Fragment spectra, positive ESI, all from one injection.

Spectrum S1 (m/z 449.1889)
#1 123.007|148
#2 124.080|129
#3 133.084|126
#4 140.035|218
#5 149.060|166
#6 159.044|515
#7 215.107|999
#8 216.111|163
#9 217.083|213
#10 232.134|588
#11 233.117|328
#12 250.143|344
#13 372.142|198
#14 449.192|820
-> [M+H]+ of C22H28N2O8; a weak lead is CC(=O)NC1CC(=O)OC1C(O)C(=O)NC(CC(C)C)C1Cc2cccc(O)c2C(=O)O1 or something close to it. Observed at 6.6 min.
Candidates for C22H28N2O8 [M+H]+, with the chance of each: CC(=O)NC1CC(=O)OC1C(O)C(=O)NC(CC(C)C)C1Cc2cccc(O)c2C(=O)O1 (42%) | something else (58%)
Assigned peaks: 449.192: C22H29N2O8+ precursor | 372.142: C20H22NO6+ (C2H7NO2 lost) | 250.143: C14H20NO3+ | 233.117: C14H17O3+ | 232.134: C14H18NO2+ | 215.107: C14H15O2+ | 159.044: C10H7O2+ | 149.060: C9H9O2+ | 140.035: C6H6NO3+ | 133.084: C6H13O3+

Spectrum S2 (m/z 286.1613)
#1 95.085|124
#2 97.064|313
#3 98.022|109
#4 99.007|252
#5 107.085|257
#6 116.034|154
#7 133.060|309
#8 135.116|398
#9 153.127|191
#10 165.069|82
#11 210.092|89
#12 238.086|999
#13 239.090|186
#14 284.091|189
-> Tentative composition C14H24NO5+. Another ion of the same compound would help confirm this. Observed at 6.4 min.
Assigned peaks: 153.127: C10H17O+ | 135.116: C10H15+ | 116.034: C4H6NO3+ | 107.085: C8H11+ | 99.007: C4H3O3+ | 98.022: C4H4NO2+ | 97.064: C6H9O+ | 95.085: C7H11+

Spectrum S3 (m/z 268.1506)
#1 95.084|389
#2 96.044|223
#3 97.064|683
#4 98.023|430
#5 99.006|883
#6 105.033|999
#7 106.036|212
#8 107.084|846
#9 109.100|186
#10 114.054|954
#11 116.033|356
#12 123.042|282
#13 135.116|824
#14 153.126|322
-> Tentative composition C14H22NO4+. Observed at 6.5 min.
Assigned peaks: 153.126: C10H17O+ | 135.116: C10H15+ | 123.042: C7H7O2+ | 116.033: C4H6NO3+ | 114.054: C5H8NO2+ | 109.100: C8H13+ | 107.084: C8H11+ | 105.033: C7H5O+ | 99.006: C4H3O3+ | 98.023: C4H4NO2+ | 97.064: C6H9O+ | 96.044: C5H6NO+ | 95.084: C7H11+

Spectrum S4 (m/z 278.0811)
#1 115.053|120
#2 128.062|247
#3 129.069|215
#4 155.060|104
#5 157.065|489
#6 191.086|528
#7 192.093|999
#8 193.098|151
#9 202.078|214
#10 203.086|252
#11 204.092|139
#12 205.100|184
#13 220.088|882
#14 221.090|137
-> Probably not a sample metabolite as such: calcium adduct ion, CaC13H18O4+. Observed at 6.0 min.

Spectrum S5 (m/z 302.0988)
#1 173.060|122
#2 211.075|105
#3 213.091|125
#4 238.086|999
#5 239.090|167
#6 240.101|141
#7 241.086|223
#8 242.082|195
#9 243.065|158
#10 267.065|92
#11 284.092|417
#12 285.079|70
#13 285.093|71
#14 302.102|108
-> Reads as metal adduct ion. Observed at 5.9 min.

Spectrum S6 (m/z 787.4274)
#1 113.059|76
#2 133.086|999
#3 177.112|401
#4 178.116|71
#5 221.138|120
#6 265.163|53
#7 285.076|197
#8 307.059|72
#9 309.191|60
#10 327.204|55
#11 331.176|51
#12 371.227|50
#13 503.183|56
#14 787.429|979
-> Tentative composition C36H67O18+. Observed at 6.2 min.
Assigned peaks: 787.429: C36H67O18+ precursor | 371.227: C16H35O9+ | 331.176: C16H27O7+ | 309.191: C14H29O7+ | 307.059: C18H11O5+ | 285.076: C16H13O5+ | 265.163: C12H25O6+ | 221.138: C10H21O5+ | 177.112: C8H17O4+ | 133.086: C6H13O3+ | 113.059: C6H9O2+

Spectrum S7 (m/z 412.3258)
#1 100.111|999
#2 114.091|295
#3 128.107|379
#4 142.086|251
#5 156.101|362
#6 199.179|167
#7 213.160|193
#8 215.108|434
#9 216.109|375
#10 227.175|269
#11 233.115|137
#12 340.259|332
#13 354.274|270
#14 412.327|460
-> Fragments with one fitting formula: 100.111 C6H14N+. Observed at 6.4 min.

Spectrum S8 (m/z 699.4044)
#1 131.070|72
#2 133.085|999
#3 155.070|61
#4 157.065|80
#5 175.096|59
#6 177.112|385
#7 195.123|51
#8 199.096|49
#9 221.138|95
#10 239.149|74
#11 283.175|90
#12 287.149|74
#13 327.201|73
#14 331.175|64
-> Candidate ion formulas, none certain: C40H59O10+, score 0.18. Observed at 6.0 min.

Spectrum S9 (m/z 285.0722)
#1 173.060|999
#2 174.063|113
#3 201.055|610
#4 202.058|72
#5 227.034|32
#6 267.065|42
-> Candidate ion formulas, none certain: C11H14ClN4O3+, score 0.10. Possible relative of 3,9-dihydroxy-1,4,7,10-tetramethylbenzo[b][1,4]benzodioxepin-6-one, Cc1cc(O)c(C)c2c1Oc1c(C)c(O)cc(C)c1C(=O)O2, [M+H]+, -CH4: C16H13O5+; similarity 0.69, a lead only. Observed at 6.3 min.

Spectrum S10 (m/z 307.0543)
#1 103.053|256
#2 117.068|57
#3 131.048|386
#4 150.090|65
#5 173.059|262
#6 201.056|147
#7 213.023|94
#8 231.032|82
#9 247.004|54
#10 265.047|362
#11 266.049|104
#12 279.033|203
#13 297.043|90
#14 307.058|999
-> Probably not a sample metabolite as such: calcium adduct ion, CaC13H17NO3S+. Observed at 6.3 min.

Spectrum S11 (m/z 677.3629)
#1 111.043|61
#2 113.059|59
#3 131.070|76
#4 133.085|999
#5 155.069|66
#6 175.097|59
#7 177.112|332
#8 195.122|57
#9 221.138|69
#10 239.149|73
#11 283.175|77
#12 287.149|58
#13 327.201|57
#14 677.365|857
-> Candidate ion formulas, none certain: C40H53O9+, score 0.15. Observed at 5.9 min.

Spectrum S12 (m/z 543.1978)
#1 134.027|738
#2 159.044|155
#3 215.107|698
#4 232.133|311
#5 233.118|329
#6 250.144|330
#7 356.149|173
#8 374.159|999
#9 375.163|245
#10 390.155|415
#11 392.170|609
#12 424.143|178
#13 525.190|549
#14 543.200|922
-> Losses from the precursor: H2O to 525.190. Candidate ion formulas, none certain: C24H35N2O10S+, score 0.11. Observed at 6.1 min.

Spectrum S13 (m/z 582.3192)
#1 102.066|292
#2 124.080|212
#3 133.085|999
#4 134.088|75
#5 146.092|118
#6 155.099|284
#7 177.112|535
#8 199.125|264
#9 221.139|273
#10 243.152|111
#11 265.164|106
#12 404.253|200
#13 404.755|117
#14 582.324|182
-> Tentative composition C24H53ClNO12+. Observed at 6.1 min.
Assigned peaks: 582.324: C24H53ClNO12+ precursor | 404.253: C21H39ClNO4+ | 265.164: C12H25O6+ | 243.152: C14H24ClO+ | 199.125: C12H20Cl+ | 177.112: C8H17O4+ | 133.085: C6H13O3+

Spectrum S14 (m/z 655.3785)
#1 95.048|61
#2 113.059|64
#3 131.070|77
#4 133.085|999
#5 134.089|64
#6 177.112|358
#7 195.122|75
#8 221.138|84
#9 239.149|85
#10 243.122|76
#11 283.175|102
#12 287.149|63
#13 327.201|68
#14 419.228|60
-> Candidate ion formulas, none certain: C38H55O9+, score 0.27. Observed at 5.9 min.

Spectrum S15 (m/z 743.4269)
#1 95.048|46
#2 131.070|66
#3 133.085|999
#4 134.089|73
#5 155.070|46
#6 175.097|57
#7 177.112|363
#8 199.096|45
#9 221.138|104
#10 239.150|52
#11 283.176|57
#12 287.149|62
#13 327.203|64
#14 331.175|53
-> Candidate ion formulas, none certain: C42H63O11+, score 0.09. Observed at 6.1 min.

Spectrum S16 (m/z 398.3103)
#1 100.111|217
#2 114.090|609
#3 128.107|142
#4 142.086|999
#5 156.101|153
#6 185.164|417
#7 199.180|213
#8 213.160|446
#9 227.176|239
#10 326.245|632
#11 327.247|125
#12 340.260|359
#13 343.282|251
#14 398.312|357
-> Fragments with one fitting formula: 100.111 C6H14N+. Observed at 6.0 min.

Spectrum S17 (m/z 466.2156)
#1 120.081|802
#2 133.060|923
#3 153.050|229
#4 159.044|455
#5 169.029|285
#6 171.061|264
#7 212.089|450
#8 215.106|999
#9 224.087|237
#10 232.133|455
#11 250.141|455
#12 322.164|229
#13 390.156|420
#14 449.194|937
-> Tentative composition C22H32N3O8+. Observed at 6.5 min.
Candidates, with the chance of each: CC(=O)NC1CC(=O)OC1C(O)C(=O)NC(CC(C)C)C1Cc2cccc(O)c2C(=O)O1 as [M+NH4]+ (19%) | CC(=O)NC(CC(N)=O)C(O)C(O)C(=O)NC(CC(C)C)C1Cc2cccc(O)c2C(=O)O1 as [M+H]+ (14%) | something else (67%)
Assigned peaks: 449.194: C22H29N2O8+ (NH3 lost) | 390.156: C20H24NO7+ (C2H8N2O lost) | 322.164: C17H24NO5+ | 232.133: C14H18NO2+ | 224.087: C6H14N3O6+ | 215.106: C14H15O2+ | 212.089: C10H14NO4+ | 171.061: C3H11N2O6+ | 159.044: C10H7O2+ | 153.050: C3H9N2O5+ | 133.060: C4H9N2O3+ | 120.081: C8H10N+

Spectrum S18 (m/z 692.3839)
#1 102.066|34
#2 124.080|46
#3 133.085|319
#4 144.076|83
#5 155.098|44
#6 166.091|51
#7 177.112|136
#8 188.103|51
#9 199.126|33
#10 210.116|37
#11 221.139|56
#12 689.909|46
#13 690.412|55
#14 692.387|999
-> Tentative composition C33H58NO14+. A better scan would help confirm this. Observed at 6.3 min.
Assigned peaks: 692.387: C33H58NO14+ precursor | 177.112: C8H17O4+ | 133.085: C6H13O3+

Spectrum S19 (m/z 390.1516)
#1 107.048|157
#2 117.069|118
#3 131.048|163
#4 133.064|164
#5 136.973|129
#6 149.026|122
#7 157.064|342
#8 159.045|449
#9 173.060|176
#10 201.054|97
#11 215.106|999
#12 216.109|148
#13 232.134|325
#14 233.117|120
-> Tentatively AI-77-F, CC(C)CC(NC(=O)C(O)C1C=CC(=O)O1)C1Cc2cccc(O)c2C(=O)O1 (C20H23NO7, [M+H]+). Observed at 6.5 min.
Candidates for C20H23NO7 [M+H]+, with the chance of each: AI-77-F, CC(C)CC(NC(=O)C(O)C1C=CC(=O)O1)C1Cc2cccc(O)c2C(=O)O1 (52%) | something else (48%)
Assigned peaks: 233.117: C14H17O3+ | 232.134: C14H18NO2+ | 215.106: C14H15O2+ | 201.054: C12H9O3+ | 173.060: C11H9O2+ | 159.045: C10H7O2+ | 157.064: C11H9O+ | 133.064: C9H9O+ | 131.048: C9H7O+ | 117.069: C9H9+ | 107.048: C7H7O+

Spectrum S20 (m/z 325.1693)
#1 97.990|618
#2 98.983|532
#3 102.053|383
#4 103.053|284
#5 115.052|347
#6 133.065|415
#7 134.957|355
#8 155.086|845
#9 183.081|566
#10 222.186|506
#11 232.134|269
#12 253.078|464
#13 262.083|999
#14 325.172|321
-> Tentative composition C14H26N2NaO5+. A better scan would help confirm this. Observed at 6.6 min.
Assigned peaks: 325.172: C14H26N2NaO5+ precursor | 253.078: C9H14N2NaO5+ (C5H12 lost) | 232.134: C14H18NO2+ (H8NNaO3 lost) | 183.081: C13H11O+ | 155.086: C12H11+ | 133.065: C9H9O+ | 102.053: C4H8NO2+

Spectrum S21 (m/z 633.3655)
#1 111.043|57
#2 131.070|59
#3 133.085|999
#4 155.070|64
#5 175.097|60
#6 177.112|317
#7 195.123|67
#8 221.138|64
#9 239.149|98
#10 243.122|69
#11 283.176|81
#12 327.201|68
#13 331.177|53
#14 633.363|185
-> Tentative composition C28H57O15+. A better scan would help confirm this. Observed at 5.8 min.
Candidates for C28H56O15 [M+H]+, with the chance of each: COC(=O)CCOCCOCCOCCOCCOCCOCCOCCOCCOCCOCCOCCOCCO (27%) | CC(=O)OCCOCCOCCOCCOCCOCCOCCOCCOCCOCCOCCOCCOCCO (7%) | something else (66%)
Assigned peaks: 633.363: C28H57O15+ precursor | 331.177: C16H27O7+ | 327.201: C14H31O8+ | 283.176: C12H27O7+ | 243.122: C12H19O5+ | 239.149: C10H23O6+ | 221.138: C10H21O5+ | 195.123: C8H19O5+ | 177.112: C8H17O4+ | 175.097: C8H15O4+ | 155.070: C8H11O3+ | 133.085: C6H13O3+ | 131.070: C6H11O3+ | 111.043: C6H7O2+

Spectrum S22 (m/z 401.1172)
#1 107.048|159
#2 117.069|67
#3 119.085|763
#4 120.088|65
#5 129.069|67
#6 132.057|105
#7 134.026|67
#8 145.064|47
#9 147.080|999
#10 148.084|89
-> Candidate ion formulas, none certain: C16H21N2O10+, score 0.12. Observed at 6.4 min.

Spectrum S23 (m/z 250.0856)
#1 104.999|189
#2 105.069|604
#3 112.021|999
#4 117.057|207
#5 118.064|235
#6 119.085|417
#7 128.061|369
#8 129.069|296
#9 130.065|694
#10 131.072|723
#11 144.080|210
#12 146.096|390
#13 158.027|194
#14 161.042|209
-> C13H16NO2S+; most likely C13H15NO2S as [M+H]+. No structure assigned. A better scan would help confirm this. Observed at 6.6 min.
Assigned peaks: 161.042: C10H9S+ (C3H7NO2 lost) | 158.027: C6H8NO2S+ (C7H8 lost) | 146.096: C10H12N+ | 144.080: C10H10N+ | 130.065: C9H8N+ | 129.069: C10H9+ | 119.085: C9H11+ | 118.064: C8H8N+ | 112.021: C5H6NS+ | 105.069: C8H9+ | 104.999: C3H5O2S+

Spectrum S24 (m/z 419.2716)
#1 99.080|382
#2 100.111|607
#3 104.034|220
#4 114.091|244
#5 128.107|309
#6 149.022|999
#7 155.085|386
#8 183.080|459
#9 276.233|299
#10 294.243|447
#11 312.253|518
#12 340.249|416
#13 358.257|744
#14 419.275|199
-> Fragments with one fitting formula: 100.111 C6H14N+. Observed at 6.7 min.

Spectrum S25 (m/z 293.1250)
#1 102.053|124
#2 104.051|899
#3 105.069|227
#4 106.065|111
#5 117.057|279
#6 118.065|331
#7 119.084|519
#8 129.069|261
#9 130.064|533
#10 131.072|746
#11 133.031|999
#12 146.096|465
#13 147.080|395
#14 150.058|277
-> Losses from the precursor: C6H10O5 to 131.072. Fragments with one fitting formula: 102.053 C4H8NO2+. Observed at 6.6 min.

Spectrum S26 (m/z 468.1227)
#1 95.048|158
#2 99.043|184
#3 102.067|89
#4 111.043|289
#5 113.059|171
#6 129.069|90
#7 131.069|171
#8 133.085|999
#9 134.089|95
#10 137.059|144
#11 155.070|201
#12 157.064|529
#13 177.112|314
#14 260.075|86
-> Candidate ion formulas, none certain: C20H26N3O6S2+, score 0.09. Observed at 6.0 min.

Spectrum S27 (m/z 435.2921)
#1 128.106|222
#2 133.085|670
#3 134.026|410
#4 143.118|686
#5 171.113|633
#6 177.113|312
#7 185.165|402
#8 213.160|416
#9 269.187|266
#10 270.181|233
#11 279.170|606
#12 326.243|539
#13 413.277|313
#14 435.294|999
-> Unknown. Observed at 5.9 min.

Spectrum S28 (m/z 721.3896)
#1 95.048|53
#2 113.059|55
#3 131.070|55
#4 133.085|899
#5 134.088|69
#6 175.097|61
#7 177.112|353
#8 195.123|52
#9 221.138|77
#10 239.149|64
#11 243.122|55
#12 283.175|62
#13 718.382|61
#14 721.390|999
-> Candidate ion formulas, none certain: C42H57O10+, score 0.17. Observed at 6.0 min.

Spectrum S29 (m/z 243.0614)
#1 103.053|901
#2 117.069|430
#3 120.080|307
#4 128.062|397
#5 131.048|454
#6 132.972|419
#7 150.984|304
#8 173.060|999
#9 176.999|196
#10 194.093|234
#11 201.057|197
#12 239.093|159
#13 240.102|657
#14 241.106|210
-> Not annotated. Observed at 6.3 min.

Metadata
Sample origin: Photorhabdus or Xenorhabdus
MS platform: impact
Preparation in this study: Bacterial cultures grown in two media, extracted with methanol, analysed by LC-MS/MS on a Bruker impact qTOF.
Material: bacterial culture extract
Method: Bruker impact qTOF LC-MS/MS
Extract: methanol
Dataset: PhotoXeno Thai screen
